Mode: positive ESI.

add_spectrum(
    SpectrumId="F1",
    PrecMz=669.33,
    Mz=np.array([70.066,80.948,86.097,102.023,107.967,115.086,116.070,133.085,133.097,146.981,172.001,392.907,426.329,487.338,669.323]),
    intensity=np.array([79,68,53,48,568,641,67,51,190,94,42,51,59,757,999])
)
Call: Fragments with one fitting formula: 116.070 C5H10NO2+, 115.086 C5H11N2O+, 86.097 C5H12N+, 70.066 C4H8N+. No confident formula. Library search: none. RT = 14.8 min

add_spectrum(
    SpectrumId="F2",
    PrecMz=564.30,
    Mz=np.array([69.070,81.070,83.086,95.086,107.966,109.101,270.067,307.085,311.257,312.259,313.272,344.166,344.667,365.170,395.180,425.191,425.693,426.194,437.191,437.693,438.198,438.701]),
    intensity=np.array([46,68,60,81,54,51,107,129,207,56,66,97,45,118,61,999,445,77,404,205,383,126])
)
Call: Fragments with one fitting formula: 109.101 C8H13+, 95.086 C7H11+, 83.086 C6H11+, 81.070 C6H9+. No confident formula. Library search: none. RT = 14.8 min

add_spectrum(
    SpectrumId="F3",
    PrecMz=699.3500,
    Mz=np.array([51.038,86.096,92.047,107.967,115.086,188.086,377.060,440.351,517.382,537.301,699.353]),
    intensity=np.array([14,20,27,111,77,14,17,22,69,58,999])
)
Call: Fragments with one fitting formula: 115.086 C5H11N2O+, 86.096 C5H12N+. No confident formula. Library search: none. RT = 14.9 min

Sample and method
Organism or sample type: Nostoc punctiforme
Instrument: Q Exactive
Preparation in this study: Colonies and surrounding agar extracted; analysed by UPLC-MS on a Q Exactive.
Genotype: wild type
Strain: ATCC 29133 (PCC 73102)
Extract: agar surrounding colonies
Project: Nostoc punctiforme ATCC 29133
